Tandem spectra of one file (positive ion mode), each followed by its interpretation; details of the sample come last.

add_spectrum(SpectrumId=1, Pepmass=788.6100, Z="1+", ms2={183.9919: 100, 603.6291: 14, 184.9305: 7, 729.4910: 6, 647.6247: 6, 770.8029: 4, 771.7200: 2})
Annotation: Best ion formula, uncertain: C44H87NO8P+. A better scan would help confirm this. (p = 0.50). Retention 78.0 min.

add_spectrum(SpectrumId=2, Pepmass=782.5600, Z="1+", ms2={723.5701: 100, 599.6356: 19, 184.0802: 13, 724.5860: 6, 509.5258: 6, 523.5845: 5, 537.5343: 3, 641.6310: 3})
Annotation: Composition C42H82NNaO8P+; not identified further. A better scan would help confirm this. Retention 78.1 min.

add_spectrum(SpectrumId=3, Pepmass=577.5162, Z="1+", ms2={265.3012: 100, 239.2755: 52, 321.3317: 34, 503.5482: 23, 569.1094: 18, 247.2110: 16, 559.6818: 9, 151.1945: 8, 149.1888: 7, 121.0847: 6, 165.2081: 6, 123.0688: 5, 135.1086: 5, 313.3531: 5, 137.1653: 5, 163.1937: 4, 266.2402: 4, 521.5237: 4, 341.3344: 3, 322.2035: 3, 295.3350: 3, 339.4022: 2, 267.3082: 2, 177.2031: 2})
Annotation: Composition C37H69O4+; not identified further. A better scan would help confirm this. Retention 78.2 min.

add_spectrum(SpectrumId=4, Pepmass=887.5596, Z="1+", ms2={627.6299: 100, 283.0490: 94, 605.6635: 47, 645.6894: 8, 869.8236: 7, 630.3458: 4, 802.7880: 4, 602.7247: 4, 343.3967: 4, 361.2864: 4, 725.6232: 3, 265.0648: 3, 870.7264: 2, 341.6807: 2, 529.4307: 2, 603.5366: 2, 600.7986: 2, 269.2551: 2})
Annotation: Best ion formula, uncertain: C47H84O13P+. A better scan would help confirm this. Much of the strong signal is not assigned to this ion. Retention 78.3 min.

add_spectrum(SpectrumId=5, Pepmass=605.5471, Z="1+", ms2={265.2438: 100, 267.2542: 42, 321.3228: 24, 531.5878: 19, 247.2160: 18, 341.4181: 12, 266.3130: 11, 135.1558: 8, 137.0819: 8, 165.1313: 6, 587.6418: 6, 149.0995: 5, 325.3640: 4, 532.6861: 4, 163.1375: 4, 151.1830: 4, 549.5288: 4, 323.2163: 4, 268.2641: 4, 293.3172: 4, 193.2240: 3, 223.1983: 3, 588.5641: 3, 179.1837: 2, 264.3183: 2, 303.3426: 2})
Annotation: Composition C39H73O4+; not identified further. A better scan would help confirm this. Much of the strong signal is not assigned to this ion. Retention 78.4 min.

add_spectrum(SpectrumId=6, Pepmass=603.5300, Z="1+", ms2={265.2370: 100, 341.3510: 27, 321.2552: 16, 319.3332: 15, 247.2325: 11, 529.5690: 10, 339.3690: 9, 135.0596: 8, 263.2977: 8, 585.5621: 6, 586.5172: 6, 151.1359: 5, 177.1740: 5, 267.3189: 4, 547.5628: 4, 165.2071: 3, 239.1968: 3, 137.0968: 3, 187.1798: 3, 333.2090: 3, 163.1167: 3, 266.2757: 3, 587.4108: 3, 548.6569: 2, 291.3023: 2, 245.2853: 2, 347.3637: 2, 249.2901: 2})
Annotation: Best ion formula, uncertain: C39H71O4+. A better scan would help confirm this. Much of the strong signal is not assigned to this ion. Retention 78.5 min.

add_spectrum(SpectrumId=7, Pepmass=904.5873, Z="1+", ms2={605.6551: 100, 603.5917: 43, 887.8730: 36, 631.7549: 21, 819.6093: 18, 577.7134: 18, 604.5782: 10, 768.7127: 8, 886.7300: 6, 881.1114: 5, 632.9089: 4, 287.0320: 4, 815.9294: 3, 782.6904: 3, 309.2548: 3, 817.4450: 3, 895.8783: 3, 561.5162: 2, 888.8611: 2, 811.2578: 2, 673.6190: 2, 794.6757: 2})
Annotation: Best ion formula, uncertain: C47H87NO13P+. Retention 78.6 min.

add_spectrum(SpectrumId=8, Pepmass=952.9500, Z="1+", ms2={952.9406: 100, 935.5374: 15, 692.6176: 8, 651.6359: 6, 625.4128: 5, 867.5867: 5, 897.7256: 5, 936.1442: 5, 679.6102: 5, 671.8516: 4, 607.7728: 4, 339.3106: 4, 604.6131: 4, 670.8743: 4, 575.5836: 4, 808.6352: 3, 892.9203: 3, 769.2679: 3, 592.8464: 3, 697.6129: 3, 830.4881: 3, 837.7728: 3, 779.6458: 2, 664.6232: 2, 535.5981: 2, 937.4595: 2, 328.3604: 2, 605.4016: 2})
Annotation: Best ion formula, uncertain: C61H124NO5+. The selected precursor is its M+2 isotope peak. Retention 79.0 min.

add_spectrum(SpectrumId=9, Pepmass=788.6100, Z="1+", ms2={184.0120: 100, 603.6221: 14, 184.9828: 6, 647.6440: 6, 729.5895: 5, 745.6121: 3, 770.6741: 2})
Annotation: Best ion formula, uncertain: C44H87NO8P+. Class: Glycerophospholipids. (p = 0.74). Retention 79.1 min.

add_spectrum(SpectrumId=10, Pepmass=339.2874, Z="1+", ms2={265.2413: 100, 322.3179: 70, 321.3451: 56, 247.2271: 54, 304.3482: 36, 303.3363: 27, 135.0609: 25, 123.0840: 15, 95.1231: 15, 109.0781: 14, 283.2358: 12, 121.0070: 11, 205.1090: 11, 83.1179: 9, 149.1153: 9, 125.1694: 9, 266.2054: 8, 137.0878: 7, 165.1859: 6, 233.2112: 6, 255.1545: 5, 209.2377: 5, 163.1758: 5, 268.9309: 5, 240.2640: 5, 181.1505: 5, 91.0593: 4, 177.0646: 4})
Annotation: Composition C21H39O3+; not identified further. A better scan would help confirm this. Much of the strong signal is not assigned to this ion. Retention 79.2 min.

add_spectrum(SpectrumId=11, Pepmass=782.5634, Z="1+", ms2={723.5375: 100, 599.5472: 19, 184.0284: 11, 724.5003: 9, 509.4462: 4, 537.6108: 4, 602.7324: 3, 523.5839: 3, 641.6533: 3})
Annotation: Composition C42H82NNaO8P+; not identified further. A better scan would help confirm this. Retention 79.2 min.

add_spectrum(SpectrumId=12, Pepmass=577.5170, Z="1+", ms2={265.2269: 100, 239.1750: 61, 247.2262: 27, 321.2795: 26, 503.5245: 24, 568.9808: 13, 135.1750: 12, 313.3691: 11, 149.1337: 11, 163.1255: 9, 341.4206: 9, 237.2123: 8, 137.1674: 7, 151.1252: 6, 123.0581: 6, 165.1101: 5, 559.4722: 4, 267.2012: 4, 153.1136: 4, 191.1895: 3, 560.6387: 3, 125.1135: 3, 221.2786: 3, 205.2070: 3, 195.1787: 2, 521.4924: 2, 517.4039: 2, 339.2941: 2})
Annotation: Composition C37H69O4+; not identified further. A better scan would help confirm this. Retention 79.3 min.

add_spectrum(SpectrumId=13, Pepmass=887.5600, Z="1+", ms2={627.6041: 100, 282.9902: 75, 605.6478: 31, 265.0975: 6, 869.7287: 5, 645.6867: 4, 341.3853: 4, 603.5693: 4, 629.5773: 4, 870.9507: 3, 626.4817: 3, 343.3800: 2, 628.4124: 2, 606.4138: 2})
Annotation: C45H85NaO13P+; most likely C45H85O13P as [M+Na]+. No structure assigned. Class: Glycerophospholipids. A better scan would help confirm this. (p = 0.87). Retention 79.3 min.

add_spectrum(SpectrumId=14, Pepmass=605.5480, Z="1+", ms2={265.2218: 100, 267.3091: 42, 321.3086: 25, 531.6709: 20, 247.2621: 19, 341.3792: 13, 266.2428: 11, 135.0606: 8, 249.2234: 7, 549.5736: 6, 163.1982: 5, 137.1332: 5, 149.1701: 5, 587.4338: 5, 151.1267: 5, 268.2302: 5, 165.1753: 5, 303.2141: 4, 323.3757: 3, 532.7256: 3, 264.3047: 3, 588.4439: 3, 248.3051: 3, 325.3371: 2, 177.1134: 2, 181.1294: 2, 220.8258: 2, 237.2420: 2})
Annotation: Composition C39H73O4+; not identified further. A better scan would help confirm this. Retention 79.4 min.

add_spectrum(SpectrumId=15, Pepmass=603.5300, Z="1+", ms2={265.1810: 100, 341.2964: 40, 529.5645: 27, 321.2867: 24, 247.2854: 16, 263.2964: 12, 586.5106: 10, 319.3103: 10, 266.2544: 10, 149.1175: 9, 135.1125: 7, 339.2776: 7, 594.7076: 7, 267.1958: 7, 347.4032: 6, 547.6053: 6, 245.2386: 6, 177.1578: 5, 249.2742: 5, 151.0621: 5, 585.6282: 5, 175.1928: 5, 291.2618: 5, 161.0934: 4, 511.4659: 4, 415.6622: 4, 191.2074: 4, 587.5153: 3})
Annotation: Composition C39H71O4+; not identified further. A better scan would help confirm this. Retention 79.6 min.

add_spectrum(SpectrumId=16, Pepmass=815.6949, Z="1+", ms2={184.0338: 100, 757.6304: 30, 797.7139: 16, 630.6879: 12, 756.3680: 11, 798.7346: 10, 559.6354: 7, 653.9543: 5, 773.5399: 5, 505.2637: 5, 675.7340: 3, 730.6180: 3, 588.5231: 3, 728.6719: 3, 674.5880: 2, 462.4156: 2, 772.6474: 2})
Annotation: Best ion formula, uncertain: C47H96N2O6P+. Much of the strong signal is not assigned to this ion. Retention 80.0 min.

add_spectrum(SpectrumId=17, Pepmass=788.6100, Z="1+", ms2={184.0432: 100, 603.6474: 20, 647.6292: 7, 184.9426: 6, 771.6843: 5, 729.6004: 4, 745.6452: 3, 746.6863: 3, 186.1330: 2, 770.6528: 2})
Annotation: Best ion formula, uncertain: C44H87NO8P+. A better scan would help confirm this. (p = 0.71). Retention 80.1 min.

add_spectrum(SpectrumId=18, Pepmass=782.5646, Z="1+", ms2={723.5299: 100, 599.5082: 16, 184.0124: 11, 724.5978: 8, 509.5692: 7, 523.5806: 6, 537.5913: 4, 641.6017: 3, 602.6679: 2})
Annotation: Fragments: 723.5299 C42H76O7P+, 523.5806 C36H75O+. Best ion formula, uncertain: C44H81NO8P+. (p = 0.55). Retention 80.2 min.

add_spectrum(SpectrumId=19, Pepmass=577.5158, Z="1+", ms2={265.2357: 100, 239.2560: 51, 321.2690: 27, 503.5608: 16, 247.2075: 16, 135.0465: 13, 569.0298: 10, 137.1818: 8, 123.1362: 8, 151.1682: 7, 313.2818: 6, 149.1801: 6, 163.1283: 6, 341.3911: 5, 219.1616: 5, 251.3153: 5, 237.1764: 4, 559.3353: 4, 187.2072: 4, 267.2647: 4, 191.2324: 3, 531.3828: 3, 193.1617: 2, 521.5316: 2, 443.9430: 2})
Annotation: Best ion formula, uncertain: C37H69O4+. A better scan would help confirm this. Retention 80.3 min.

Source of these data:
Sample origin: Homo sapiens
MS platform: LTQ Orbitrap Velos
Preparation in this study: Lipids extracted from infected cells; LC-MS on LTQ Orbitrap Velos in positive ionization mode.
Dose: MOI 5
Material: cells
Treatment: icSARS-CoV infection
Time: 72 h post-infection
Strain: 2B4
Method: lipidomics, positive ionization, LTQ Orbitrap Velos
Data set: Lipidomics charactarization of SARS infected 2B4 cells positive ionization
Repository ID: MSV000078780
